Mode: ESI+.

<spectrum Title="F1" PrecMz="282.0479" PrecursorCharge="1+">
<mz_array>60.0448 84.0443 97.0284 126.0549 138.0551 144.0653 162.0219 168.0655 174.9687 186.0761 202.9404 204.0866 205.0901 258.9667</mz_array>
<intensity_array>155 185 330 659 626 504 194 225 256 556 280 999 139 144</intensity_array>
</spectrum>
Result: Small ions: 144.0653 C6H10NO3+, 126.0549 C6H8NO2+, 97.0284 C5H5O2+, 84.0443 C4H6NO+, 60.0448 C2H6NO+. Often a marker: 84.0443 (glutamate or glutamine fragment); isomers are possible. No confident formula. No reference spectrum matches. RT 0.3 min.

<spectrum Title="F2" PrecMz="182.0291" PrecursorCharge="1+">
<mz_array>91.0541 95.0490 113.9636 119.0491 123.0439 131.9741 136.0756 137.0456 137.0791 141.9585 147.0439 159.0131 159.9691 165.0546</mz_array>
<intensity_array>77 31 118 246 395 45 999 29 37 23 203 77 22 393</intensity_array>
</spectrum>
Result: No confident formula. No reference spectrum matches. RT 0.3 min.

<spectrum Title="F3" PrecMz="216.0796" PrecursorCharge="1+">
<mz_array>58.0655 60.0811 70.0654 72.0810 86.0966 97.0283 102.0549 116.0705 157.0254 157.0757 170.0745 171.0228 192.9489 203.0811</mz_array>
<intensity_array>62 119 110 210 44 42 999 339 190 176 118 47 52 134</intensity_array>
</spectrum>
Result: Ion formula probably C8H14N3O2S+. RT 0.6 min.
Peak assignments: 171.0228: C6H7N2O2S+; 170.0745: C7H12N3S+; 116.0705: C5H10NO2+; 102.0549: C4H8NO2+; 97.0283: C5H5O2+; 86.0966: C5H12N+; 72.0810: C4H10N+; 70.0654: C4H8N+; 60.0811: C3H10N+; 58.0655: C3H8N+

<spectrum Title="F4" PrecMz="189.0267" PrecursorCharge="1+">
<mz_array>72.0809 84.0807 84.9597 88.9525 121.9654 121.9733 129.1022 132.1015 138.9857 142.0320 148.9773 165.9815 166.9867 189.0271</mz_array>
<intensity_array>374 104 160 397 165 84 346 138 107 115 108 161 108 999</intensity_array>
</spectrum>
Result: The ion is C7H6N2NaO3+. This ion alone may not settle the call. Much of the strong signal is not assigned to this ion. RT 0.7 min.

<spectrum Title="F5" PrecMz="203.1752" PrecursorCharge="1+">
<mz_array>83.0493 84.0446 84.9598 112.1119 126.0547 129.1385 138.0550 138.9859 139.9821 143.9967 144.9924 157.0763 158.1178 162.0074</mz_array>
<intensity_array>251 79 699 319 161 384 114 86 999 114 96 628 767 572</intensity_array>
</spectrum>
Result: Mass differences fit C2H7N to 158.1178, C3H9NO2 to 112.1119. Small ions: 158.1178 C8H16NO2+, 129.1385 C7H17N2+, 112.1119 C7H14N+. No confident formula. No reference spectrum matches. RT 2.0 min.

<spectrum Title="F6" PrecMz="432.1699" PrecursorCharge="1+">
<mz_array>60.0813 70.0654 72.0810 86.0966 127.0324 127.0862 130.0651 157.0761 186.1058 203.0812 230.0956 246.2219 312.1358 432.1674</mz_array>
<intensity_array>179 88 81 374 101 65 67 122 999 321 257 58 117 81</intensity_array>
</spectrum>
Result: Formula candidates: C20H26N5O4S+ (score 0.66, explains 89%). If right, neutral C20H25N5O4S, [M+H]+. Under C20H26N5O4S+: fragment formulas: 203.0812 C11H11N2O2+, 186.1058 C8H16N3S+, 157.0761 C10H9N2+, 130.0651 C9H8N+, 127.0862 C6H11N2O+, 127.0324 C5H7N2S+, 86.0966 C5H12N+, 72.0810 C4H10N+, 70.0654 C4H8N+, 60.0813 C3H10N+. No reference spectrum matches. RT 2.6 min.

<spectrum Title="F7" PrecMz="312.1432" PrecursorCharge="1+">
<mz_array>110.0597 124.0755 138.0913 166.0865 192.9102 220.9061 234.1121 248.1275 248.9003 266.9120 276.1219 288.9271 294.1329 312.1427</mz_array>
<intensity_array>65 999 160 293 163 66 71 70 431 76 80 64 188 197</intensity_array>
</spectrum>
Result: Mass differences fit H2O to 294.1329, C6H10O4 to 166.0865. Small ions: 166.0865 C9H12NO2+, 138.0913 C8H12NO+, 124.0755 C7H10NO+, 110.0597 C6H8NO+. No confident formula. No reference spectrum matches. RT 3.2 min.

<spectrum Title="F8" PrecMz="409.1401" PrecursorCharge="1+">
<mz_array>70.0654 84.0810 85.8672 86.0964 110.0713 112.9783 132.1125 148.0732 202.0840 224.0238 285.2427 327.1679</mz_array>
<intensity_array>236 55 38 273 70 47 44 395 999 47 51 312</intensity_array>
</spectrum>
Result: Small ions: 110.0713 C5H8N3+, 86.0964 C5H12N+, 84.0810 C5H10N+, 70.0654 C4H8N+. Often a marker: 86.0964 (leucine or isoleucine immonium), 70.0654 (proline immonium); isomers are possible. No confident formula. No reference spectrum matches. RT 3.3 min.

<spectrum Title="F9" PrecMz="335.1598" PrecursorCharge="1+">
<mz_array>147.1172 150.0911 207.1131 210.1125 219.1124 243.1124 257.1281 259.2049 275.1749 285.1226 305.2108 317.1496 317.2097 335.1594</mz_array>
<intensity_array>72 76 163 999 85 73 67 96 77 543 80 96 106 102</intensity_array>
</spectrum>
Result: The ion is C17H23N2O5+. This scan alone may not settle the call. RT 3.8 min.
Peak assignments: 335.1594: C17H23N2O5+ (precursor); 317.1496: C17H21N2O4+; 285.1226: C16H17N2O3+; 257.1281: C15H17N2O2+; 243.1124: C14H15N2O2+; 219.1124: C12H15N2O2+; 210.1125: C11H16NO3+; 207.1131: C11H15N2O2+; 150.0911: C9H12NO+; 147.1172: C11H15+

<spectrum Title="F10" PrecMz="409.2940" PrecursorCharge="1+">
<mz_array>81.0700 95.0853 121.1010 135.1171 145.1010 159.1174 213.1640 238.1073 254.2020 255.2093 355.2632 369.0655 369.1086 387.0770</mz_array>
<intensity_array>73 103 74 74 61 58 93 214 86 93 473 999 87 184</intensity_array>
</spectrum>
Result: Ion formula probably C24H41O5+. Much of the strong signal is not assigned to this ion. RT 3.9 min.

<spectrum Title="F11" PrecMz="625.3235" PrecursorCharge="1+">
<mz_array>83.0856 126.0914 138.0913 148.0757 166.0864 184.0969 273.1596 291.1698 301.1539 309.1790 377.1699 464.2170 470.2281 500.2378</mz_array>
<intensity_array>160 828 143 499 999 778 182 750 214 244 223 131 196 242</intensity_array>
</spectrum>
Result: C33H45N4O8+; most likely C33H44N4O8 as [M+H]+. No structure assigned. This scan alone may not settle the call. RT 4.1 min.
Peak assignments: 500.2378: C26H34N3O7+; 470.2281: C25H32N3O6+; 464.2170: C26H30N3O5+; 377.1699: C19H25N2O6+; 301.1539: C17H21N2O3+; 291.1698: C16H23N2O3+; 273.1596: C16H21N2O2+; 184.0969: C9H14NO3+; 166.0864: C9H12NO2+; 148.0757: C9H10NO+; 138.0913: C8H12NO+; 126.0914: C7H12NO+; 83.0856: C6H11+

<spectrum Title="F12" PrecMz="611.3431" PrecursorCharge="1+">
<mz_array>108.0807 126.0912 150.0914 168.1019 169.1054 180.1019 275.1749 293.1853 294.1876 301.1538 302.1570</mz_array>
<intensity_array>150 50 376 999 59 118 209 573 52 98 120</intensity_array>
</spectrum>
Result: Small ions: 150.0914 C9H12NO+, 126.0912 C7H12NO+, 108.0807 C7H10N+. No confident formula. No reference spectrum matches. RT 4.6 min.

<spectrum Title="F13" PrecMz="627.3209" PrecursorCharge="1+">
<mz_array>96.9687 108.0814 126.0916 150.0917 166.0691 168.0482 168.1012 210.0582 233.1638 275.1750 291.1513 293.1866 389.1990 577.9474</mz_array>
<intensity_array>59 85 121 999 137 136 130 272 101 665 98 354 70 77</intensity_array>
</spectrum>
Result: C33H47N4O6S+; most likely C33H46N4O6S as [M+H]+. No structure assigned. RT 4.7 min.
Peak assignments: 293.1866: C16H25N2O3+; 291.1513: C16H23N2OS+; 275.1750: C16H23N2O2+; 233.1638: C14H21N2O+; 210.0582: C10H12NO2S+; 168.1012: C9H14NO2+; 168.0482: C8H10NOS+; 166.0691: C9H12NS+; 150.0917: C9H12NO+; 126.0916: C7H12NO+; 108.0814: C7H10N+

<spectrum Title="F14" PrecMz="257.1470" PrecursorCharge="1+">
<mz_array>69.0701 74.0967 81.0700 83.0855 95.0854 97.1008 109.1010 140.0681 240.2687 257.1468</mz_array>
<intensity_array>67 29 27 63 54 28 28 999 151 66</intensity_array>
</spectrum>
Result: Small ions: 83.0855 C6H11+, 69.0701 C5H9+. No confident formula. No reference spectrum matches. RT 4.8 min.

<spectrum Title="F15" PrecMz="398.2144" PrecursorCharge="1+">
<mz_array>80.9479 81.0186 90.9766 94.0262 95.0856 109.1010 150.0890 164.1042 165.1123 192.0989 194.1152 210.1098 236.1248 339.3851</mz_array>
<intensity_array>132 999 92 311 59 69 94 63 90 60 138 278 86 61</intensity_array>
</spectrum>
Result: Small ions: 165.1123 C7H17O4+, 109.1010 C8H13+, 95.0856 C7H11+. Formula candidates: C18H33NNaO7+ (score 0.10, explains 69%). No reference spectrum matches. RT 6.3 min.

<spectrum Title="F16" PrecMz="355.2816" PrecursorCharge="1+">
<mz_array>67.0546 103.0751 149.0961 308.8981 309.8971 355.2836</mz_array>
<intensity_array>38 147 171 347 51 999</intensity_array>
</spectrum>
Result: Small ions: 149.0961 C10H13O+, 103.0751 C5H11O2+, 67.0546 C5H7+. No confident formula. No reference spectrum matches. RT 6.7 min.

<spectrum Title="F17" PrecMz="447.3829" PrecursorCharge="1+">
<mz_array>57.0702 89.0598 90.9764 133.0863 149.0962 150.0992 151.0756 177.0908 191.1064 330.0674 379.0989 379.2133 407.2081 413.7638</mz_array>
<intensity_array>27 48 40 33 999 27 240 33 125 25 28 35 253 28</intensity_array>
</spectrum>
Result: C29H51O3+; most likely C29H50O3 as [M+H]+. No structure assigned. RT 6.9 min.
Peak assignments: 191.1064: C12H15O2+; 151.0756: C9H11O2+; 149.0962: C10H13O+
Possible structures for C29H50O3 [M+H]+ (probability): Tocopherylquinone, CC1=C(C)C(=O)C(CCC(C)(O)CCCC(C)CCCC(C)CCCC(C)C)=C(C)C1=O (0.16); not listed (0.84)

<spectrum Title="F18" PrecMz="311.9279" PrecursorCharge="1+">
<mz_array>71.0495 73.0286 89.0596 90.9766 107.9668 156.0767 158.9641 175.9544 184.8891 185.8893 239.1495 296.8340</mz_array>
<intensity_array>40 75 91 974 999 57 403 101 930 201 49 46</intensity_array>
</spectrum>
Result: Reads as inorganic or metal-containing ion. RT 9.0 min.

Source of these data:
Species: Mus musculus
MS platform: Q Exactive
Preparation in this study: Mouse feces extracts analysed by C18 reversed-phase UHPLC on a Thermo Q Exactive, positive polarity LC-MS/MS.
Sample: genotype: wild type; medium: low-fat diet; material: feces
Dataset: SEED - Fpr1
Tags: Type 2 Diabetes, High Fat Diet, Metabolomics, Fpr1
